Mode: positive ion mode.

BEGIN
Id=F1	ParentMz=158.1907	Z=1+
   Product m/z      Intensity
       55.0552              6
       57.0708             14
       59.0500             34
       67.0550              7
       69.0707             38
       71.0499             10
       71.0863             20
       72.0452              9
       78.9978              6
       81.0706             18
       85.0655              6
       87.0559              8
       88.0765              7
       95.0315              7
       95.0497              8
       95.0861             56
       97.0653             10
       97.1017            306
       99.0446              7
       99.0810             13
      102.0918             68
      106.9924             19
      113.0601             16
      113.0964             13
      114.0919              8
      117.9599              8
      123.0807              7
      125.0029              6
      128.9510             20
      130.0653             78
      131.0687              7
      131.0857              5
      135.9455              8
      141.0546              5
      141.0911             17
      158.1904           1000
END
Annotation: Unassigned. It comes off at 27.8 min.

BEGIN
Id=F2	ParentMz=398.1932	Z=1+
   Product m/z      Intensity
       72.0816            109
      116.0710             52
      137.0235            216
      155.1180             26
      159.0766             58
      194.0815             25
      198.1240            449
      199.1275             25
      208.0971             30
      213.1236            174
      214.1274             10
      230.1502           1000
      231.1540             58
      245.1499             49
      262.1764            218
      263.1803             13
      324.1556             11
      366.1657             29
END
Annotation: Low-mass fragments fit 159.0766 C6H11N2O3+, 116.0710 C5H10NO2+. It comes off at 27.8 min.

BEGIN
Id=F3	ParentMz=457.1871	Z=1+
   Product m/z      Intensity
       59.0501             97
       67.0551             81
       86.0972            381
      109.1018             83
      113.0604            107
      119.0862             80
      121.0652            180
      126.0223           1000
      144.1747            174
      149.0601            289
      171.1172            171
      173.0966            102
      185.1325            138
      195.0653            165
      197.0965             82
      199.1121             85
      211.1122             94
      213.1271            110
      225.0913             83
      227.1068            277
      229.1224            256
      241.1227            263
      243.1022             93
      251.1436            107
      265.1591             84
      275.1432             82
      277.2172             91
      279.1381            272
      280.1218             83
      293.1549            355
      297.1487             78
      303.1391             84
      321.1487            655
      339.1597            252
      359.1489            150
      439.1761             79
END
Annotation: Probably not a sample metabolite as such: calcium adduct ion, CaC16H35NO11+. It comes off at 27.8 min.

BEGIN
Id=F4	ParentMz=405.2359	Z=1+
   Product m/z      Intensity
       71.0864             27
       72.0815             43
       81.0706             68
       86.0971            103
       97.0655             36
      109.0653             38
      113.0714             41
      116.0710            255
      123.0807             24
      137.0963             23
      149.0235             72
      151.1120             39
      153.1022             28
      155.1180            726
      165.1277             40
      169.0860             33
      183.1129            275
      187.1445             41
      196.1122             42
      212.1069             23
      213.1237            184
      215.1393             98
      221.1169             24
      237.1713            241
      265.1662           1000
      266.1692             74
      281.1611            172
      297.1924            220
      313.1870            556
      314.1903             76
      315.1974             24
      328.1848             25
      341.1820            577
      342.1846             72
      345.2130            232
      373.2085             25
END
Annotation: Low-mass fragments fit 155.1180 C8H15N2O+, 116.0710 C5H10NO2+. It comes off at 27.9 min.

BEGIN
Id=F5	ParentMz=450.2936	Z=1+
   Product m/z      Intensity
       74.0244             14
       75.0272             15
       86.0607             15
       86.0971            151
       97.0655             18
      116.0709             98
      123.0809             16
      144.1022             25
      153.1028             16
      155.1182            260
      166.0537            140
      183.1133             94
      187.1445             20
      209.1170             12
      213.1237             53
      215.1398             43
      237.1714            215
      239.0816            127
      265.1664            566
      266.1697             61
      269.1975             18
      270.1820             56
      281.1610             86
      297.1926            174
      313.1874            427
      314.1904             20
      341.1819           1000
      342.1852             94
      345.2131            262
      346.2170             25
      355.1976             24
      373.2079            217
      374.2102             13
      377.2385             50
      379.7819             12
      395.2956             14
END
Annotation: Low-mass fragments fit 155.1182 C8H15N2O+, 116.0709 C5H10NO2+. It comes off at 28.1 min.

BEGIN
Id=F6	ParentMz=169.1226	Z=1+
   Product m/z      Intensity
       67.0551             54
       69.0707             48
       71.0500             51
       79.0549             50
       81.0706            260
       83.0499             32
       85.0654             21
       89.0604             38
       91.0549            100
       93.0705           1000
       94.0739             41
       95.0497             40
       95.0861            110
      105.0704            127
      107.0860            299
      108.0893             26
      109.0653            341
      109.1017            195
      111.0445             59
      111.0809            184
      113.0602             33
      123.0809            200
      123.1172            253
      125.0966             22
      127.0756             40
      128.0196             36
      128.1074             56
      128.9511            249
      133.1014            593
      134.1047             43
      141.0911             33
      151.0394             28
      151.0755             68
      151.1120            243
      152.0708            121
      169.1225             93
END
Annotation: Low-mass fragments fit 151.1120 C10H15O+, 128.1074 C7H14NO+, 123.1172 C9H15+, 123.0809 C8H11O+, 111.0809 C7H11O+, 111.0445 C6H7O2+, 109.1017 C8H13+, 109.0653 C7H9O+, 107.0860 C8H11+, 95.0861 C7H11+, 93.0705 C7H9+. It comes off at 28.1 min.

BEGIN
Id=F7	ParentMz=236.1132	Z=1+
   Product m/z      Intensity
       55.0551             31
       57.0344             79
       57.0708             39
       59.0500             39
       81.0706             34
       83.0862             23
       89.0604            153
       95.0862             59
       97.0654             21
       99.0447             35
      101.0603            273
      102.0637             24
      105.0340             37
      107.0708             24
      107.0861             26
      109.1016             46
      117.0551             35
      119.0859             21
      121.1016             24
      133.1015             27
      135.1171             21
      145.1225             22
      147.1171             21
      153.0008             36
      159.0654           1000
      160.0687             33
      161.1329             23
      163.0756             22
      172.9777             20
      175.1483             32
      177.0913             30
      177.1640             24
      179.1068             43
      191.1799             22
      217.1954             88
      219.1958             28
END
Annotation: Low-mass fragments fit 159.0654 C7H11O4+, 101.0603 C5H9O2+. It comes off at 28.2 min.

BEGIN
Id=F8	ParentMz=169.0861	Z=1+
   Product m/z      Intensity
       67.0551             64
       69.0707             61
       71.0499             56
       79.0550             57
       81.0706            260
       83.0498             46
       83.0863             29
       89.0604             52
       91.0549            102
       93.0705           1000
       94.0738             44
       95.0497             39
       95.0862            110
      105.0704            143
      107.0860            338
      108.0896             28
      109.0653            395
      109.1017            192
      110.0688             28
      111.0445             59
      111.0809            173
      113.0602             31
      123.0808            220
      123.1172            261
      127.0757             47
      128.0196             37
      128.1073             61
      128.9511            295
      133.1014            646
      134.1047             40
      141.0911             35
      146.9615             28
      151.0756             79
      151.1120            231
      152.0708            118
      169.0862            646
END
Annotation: Low-mass fragments fit 151.0756 C9H11O2+, 123.0808 C8H11O+, 111.0809 C7H11O+, 111.0445 C6H7O2+, 109.1017 C8H13+, 109.0653 C7H9O+, 107.0860 C8H11+, 105.0704 C8H9+, 95.0862 C7H11+, 93.0705 C7H9+, 91.0549 C7H7+. It comes off at 28.3 min.

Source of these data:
Organism or sample type: Aspergillus terreus
MS platform: Q Exactive
Data set: FAC-MS A terreus
